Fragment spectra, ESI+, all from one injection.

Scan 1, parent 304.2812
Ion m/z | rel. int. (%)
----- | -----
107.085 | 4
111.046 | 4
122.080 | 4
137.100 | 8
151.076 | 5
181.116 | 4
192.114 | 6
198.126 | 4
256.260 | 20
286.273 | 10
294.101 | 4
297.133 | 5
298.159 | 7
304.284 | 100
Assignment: Ion formula probably C17H38NO3+. A better scan would help confirm this. tR 4.9 min.

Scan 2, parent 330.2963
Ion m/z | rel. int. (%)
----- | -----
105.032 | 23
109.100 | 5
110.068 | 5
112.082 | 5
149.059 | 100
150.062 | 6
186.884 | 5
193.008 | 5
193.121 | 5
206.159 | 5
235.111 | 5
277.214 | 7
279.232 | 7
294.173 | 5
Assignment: Ion formula probably C19H40NO3+. A better scan would help confirm this. tR 4.9 min.

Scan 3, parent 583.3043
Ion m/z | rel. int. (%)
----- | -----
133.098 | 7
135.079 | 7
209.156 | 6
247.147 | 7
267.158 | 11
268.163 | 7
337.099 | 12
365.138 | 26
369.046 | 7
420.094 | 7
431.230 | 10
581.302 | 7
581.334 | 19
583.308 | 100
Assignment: Ion formula probably C28H48NaO11+. tR 4.9 min.
Peak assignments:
- 135.079 = C9H11O+
- 431.230 = C21H35O9+ (C7H13NaO2 lost)
- 583.308 = C28H48NaO11+ (precursor)

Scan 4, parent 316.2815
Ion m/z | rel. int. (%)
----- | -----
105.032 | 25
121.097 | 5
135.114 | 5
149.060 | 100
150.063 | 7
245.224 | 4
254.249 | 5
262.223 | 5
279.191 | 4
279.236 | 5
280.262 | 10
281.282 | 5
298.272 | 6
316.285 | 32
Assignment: Ion formula probably C18H38NO3+. A better scan would help confirm this. tR 5.0 min.

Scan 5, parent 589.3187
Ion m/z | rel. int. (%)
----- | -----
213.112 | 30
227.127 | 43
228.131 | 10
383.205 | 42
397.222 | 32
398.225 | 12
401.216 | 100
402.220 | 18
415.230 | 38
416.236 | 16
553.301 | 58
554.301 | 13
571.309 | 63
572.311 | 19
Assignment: Ion formula probably C29H49O12+. tR 5.0 min.
Peak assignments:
- 213.112 = C11H17O4+
- 227.127 = C12H19O4+
- 383.205 = C20H31O7+
- 397.222 = C21H33O7+ (C8H16O5 lost)
- 401.216 = C20H33O8+ (C9H16O4 lost)
- 415.230 = C21H35O8+ (C8H14O4 lost)
- 553.301 = C29H45O10+ (2 H2O lost)
- 571.309 = C29H47O11+ (H2O lost)

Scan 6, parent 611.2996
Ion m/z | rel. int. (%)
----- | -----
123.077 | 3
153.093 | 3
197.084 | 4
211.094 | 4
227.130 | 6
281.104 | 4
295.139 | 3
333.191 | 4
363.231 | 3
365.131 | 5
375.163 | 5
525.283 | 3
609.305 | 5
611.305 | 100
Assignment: Ion formula probably C29H48NaO12+. This ion alone may not settle the call. tR 5.0 min.

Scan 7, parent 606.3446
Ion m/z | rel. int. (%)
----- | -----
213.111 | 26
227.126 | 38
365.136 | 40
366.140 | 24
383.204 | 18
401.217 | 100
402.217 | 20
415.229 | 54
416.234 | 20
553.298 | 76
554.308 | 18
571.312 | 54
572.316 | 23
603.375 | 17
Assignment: Ion formula probably C29H52NO12+. tR 5.0 min.
Peak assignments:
- 213.111 = C11H17O4+
- 227.126 = C12H19O4+
- 366.140 = C14H24NO10+
- 383.204 = C20H31O7+
- 401.217 = C20H33O8+
- 415.229 = C21H35O8+ (C8H17NO4 lost)
- 553.298 = C29H45O10+ (2 H2O + NH3 lost)
- 571.312 = C29H47O11+ (H2O + NH3 lost)

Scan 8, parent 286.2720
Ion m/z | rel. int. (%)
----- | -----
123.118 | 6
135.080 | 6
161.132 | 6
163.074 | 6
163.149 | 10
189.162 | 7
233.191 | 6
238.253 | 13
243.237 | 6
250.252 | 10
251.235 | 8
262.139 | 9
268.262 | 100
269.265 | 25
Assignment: C17H36NO2+; most likely C17H35NO2 as [M+H]+. No structure assigned. tR 5.0 min.
Peak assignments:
- 238.253 = C16H32N+ (CH4O2 lost)
- 250.252 = C17H32N+ (2 H2O lost)
- 251.235 = C17H31O+ (H2O + NH3 lost)
- 268.262 = C17H34NO+ (H2O lost)

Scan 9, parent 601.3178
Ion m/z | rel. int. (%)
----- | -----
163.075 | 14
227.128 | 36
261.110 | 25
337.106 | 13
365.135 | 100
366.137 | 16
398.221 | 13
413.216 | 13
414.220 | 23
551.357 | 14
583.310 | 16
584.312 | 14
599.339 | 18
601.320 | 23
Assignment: Ion formula probably C30H49O12+. A better scan would help confirm this. tR 5.1 min.

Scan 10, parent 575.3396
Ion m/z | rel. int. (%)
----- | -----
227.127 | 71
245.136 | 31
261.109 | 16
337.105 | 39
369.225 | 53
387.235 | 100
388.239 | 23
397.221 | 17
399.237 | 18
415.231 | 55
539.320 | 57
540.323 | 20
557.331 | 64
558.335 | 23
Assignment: Ion formula probably C29H51O11+. tR 5.1 min.
Peak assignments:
- 227.127 = C12H19O4+
- 245.136 = C12H21O5+
- 261.109 = C15H17O4+
- 369.225 = C20H33O6+
- 387.235 = C20H35O7+ (C9H16O4 lost)
- 397.221 = C21H33O7+ (C8H18O4 lost)
- 399.237 = C21H35O7+ (C8H16O4 lost)
- 415.231 = C21H35O8+ (C8H16O3 lost)
- 539.320 = C29H47O9+ (2 H2O lost)
- 557.331 = C29H49O10+ (H2O lost)

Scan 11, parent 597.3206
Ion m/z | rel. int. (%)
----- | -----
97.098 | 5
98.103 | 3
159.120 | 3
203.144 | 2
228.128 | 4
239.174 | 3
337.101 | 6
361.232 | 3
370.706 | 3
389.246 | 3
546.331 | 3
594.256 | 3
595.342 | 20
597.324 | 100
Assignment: The ion is C29H50NaO11+. This ion alone may not settle the call. tR 5.1 min.

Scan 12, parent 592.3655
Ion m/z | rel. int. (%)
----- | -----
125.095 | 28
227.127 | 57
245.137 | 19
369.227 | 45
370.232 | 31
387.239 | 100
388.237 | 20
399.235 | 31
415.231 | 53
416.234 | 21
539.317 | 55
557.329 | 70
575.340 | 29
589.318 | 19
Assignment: Ion formula probably C29H54NO11+. tR 5.1 min.
Peak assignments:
- 125.095 = C8H13O+
- 227.127 = C12H19O4+
- 245.137 = C12H21O5+
- 369.227 = C20H33O6+
- 387.239 = C20H35O7+
- 399.235 = C21H35O7+ (C8H19NO4 lost)
- 415.231 = C21H35O8+ (C8H19NO3 lost)
- 539.317 = C29H47O9+ (2 H2O + NH3 lost)
- 557.329 = C29H49O10+ (H2O + NH3 lost)
- 575.340 = C29H51O11+ (NH3 lost)

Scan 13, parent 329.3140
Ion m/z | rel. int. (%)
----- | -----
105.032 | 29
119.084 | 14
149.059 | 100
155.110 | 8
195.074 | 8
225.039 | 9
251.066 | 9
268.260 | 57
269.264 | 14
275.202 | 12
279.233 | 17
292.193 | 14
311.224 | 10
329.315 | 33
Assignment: Ion formula probably C19H41N2O2+. A better scan would help confirm this. tR 5.1 min.

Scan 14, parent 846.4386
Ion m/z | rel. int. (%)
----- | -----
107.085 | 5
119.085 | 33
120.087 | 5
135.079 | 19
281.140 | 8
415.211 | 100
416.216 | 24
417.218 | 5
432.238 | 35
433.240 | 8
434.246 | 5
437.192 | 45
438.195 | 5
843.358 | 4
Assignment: Ion formula probably C48H64NO12+. This ion alone may not settle the call. tR 5.2 min.
Peak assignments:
- 107.085 = C8H11+
- 119.085 = C9H11+
- 135.079 = C9H11O+
- 434.246 = C31H32NO+

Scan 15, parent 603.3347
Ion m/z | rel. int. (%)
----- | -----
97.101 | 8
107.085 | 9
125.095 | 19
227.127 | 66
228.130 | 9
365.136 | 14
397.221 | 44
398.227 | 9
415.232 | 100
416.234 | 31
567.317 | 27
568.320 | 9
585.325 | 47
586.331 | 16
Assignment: Ion formula probably C30H51O12+. tR 5.2 min.
Peak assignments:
- 97.101 = C7H13+
- 107.085 = C8H11+
- 125.095 = C8H13O+
- 227.127 = C12H19O4+
- 397.221 = C21H33O7+
- 415.232 = C21H35O8+ (C9H16O4 lost)
- 567.317 = C30H47O10+ (2 H2O lost)
- 585.325 = C30H49O11+ (H2O lost)

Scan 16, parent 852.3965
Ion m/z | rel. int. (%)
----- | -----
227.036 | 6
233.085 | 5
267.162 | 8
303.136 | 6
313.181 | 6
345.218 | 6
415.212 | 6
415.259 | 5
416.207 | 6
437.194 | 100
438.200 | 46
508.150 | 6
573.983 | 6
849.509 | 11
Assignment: Ion formula probably C48H60NaO12+. The selected precursor is its M+1 isotope peak. tR 5.2 min.

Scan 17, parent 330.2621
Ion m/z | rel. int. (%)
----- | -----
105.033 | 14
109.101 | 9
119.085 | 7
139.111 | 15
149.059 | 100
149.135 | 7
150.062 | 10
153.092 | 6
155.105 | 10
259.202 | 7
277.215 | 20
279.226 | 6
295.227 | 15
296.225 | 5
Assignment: Ion formula probably C18H36NO4+. tR 5.2 min.
Peak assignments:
- 105.033 = C7H5O+
- 109.101 = C8H13+
- 119.085 = C9H11+
- 139.111 = C9H15O+ (C9H21NO3 lost)
- 149.059 = C9H9O2+ (C9H27NO2 lost)
- 155.105 = C9H15O2+ (C9H21NO2 lost)
- 259.202 = C18H27O+ (H9NO3 lost)
- 277.215 = C18H29O2+ (2 H2O + NH3 lost)
- 295.227 = C18H31O3+ (H2O + NH3 lost)

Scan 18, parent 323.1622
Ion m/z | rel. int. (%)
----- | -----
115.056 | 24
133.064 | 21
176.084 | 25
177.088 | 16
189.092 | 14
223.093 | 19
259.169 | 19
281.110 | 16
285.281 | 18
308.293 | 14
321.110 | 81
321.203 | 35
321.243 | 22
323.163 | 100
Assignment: Ion formula probably C21H23O3+. A better scan would help confirm this. tR 5.2 min.

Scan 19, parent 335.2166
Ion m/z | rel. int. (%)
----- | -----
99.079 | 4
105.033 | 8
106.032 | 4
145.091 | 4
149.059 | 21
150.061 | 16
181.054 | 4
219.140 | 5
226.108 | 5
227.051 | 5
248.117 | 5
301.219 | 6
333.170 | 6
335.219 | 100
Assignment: Ion formula probably C18H32NaO4+. This ion alone may not settle the call. tR 5.2 min.

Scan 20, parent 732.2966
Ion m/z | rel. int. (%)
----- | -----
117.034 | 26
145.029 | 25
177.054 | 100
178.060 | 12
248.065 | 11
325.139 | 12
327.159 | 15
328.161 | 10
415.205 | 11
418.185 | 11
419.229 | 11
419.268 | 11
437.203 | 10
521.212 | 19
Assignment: Ion formula probably C40H46NO12+. This ion alone may not settle the call. tR 5.2 min.
Peak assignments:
- 117.034 = C8H5O+
- 145.029 = C9H5O2+
- 177.054 = C10H9O3+
- 325.139 = C20H21O4+
- 327.159 = C20H23O4+
- 328.161 = C12H26NO9+
- 419.268 = C32H35+

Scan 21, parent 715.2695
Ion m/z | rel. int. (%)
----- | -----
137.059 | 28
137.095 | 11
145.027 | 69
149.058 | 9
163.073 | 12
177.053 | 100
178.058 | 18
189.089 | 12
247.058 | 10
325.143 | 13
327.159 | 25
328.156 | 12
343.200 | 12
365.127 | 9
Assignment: [M+H]+ of C40H42O12; best candidate, uncertain: COc1cc(C=CC(=O)OCC(Cc2ccc(O)c(OC)c2)C(COC(=O)C=Cc2ccc(O)c(OC)c2)Cc2ccc(O)c(OC)c2)ccc1O. A better scan would help confirm this. tR 5.2 min.
Peak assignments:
- 137.059 = C8H9O2+
- 137.095 = C9H13O+
- 145.027 = C9H5O2+
- 149.058 = C9H9O2+
- 163.073 = C10H11O2+
- 177.053 = C10H9O3+
- 189.089 = C12H13O2+
- 247.058 = C13H11O5+
- 325.143 = C20H21O4+
- 343.200 = C25H27O+
- 365.127 = C29H17+
Possible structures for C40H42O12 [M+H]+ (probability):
- COc1cc(C=CC(=O)OCC(Cc2ccc(O)c(OC)c2)C(COC(=O)C=Cc2ccc(O)c(OC)c2)Cc2ccc(O)c(OC)c2)ccc1O 0.50
- COc1ccc(C=CC(=O)OCC(Cc2ccc(O)c(OC)c2)C(COC(=O)C=Cc2ccc(O)c(OC)c2)Cc2ccc(O)c(OC)c2)cc1O 0.03
- none of these 0.47

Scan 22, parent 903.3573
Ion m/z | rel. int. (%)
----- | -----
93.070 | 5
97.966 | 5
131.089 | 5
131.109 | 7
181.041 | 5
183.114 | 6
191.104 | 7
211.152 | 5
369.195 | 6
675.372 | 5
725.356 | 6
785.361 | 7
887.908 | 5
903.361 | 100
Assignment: C40H64KO20+; most likely C40H64O20 as [M+K]+. No structure assigned. This ion alone may not settle the call. tR 5.3 min.
Peak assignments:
- 93.070 = C7H9+
- 181.041 = C11H10K+
- 191.104 = C12H15O2+
- 369.195 = C25H30K+
- 903.361 = C40H64KO20+ (precursor)

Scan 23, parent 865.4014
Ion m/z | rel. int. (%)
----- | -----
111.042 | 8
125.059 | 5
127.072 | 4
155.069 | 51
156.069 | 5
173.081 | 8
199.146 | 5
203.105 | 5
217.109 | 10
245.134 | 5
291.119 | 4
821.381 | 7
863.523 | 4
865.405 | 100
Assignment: Ion formula probably C40H65O20+. This ion alone may not settle the call. tR 5.3 min.
Peak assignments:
- 111.042 = C6H7O2+
- 125.059 = C7H9O2+
- 155.069 = C8H11O3+
- 173.081 = C8H13O4+
- 199.146 = C15H19+
- 203.105 = C13H15O2+
- 245.134 = C19H17+
- 821.381 = C38H61O19+ (C2H4O lost)
- 865.405 = C40H65O20+ (precursor)

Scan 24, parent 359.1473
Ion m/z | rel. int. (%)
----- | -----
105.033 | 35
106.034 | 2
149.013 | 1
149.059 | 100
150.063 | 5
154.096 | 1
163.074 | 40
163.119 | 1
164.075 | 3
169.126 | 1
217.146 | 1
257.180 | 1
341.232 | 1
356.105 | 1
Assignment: [M+H]+ of C20H22O6, probably Triethylene glycol dibenzoate, O=C(OCCOCCOCCOC(=O)c1ccccc1)c1ccccc1. tR 5.4 min.
Peak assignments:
- 105.033 = C7H5O+ benzoyl
- 149.059 = C9H9O2+
- 163.074 = C10H11O2+ (C10H12O4 lost)
Possible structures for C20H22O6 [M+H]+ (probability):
- Triethylene glycol dibenzoate, O=C(OCCOCCOCCOC(=O)c1ccccc1)c1ccccc1 0.85
- none of these 0.15

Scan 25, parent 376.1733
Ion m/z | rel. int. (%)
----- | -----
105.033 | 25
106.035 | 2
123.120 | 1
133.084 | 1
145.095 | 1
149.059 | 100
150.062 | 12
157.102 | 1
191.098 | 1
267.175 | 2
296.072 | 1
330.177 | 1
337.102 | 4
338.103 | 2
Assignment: [M+NH4]+ of C20H22O6, probably Triethylene glycol dibenzoate, O=C(OCCOCCOCCOC(=O)c1ccccc1)c1ccccc1. A better scan would help confirm this. tR 5.4 min.
Peak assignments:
- 105.033 = C7H5O+ benzoyl
- 149.059 = C9H9O2+
Possible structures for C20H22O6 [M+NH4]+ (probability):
- Triethylene glycol dibenzoate, O=C(OCCOCCOCCOC(=O)c1ccccc1)c1ccccc1 0.78
- none of these 0.22

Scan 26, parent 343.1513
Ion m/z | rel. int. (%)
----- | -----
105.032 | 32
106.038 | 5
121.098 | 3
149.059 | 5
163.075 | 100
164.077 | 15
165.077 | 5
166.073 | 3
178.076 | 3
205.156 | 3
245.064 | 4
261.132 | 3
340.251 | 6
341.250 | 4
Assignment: [M+H]+ of C20H22O5; a weak lead is Di(propylene glycol) dibenzoate, CC(COCC(C)OC(=O)c1ccccc1)OC(=O)c1ccccc1 or something close to it. A better scan would help confirm this. tR 5.4 min.
Peak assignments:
- 105.032 = C7H5O+
- 149.059 = C9H9O2+ (C11H14O3 lost)
- 163.075 = C10H11O2+ (C10H12O3 lost)
Possible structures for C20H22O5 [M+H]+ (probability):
- Di(propylene glycol) dibenzoate, CC(COCC(C)OC(=O)c1ccccc1)OC(=O)c1ccccc1 0.35
- 3-(3-benzoyloxypropoxy)propyl benzoate, O=C(OCCCOCCCOC(=O)c1ccccc1)c1ccccc1 0.07
- 2-(2-benzoyloxypropoxy)propyl benzoate, CC(COC(=O)c1ccccc1)OCC(C)OC(=O)c1ccccc1 0.06
- none of these 0.52

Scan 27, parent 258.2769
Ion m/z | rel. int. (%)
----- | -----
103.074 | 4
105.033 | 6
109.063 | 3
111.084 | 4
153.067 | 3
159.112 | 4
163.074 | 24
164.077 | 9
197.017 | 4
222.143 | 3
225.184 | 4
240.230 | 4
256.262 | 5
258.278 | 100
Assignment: Ion formula probably C16H36NO+. A better scan would help confirm this. tR 5.5 min.

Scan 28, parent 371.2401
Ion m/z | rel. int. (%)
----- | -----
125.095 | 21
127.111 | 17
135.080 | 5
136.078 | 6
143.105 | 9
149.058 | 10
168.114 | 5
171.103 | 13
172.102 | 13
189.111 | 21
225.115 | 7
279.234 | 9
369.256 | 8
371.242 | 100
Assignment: Ion formula probably C20H35O6+. A better scan would help confirm this. tR 5.5 min.

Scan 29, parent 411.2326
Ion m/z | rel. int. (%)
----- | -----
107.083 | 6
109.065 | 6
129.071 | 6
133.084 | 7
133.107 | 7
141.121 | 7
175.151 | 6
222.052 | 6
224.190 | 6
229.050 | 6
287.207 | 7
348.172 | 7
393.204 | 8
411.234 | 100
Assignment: The ion is C20H36NaO7+. This ion alone may not settle the call. tR 5.5 min.

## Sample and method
Sample origin: Homo sapiens
Mass spectrometer: maXis
Preparation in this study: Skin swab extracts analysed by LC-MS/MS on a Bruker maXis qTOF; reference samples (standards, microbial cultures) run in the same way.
Run details: material: skin swab
Data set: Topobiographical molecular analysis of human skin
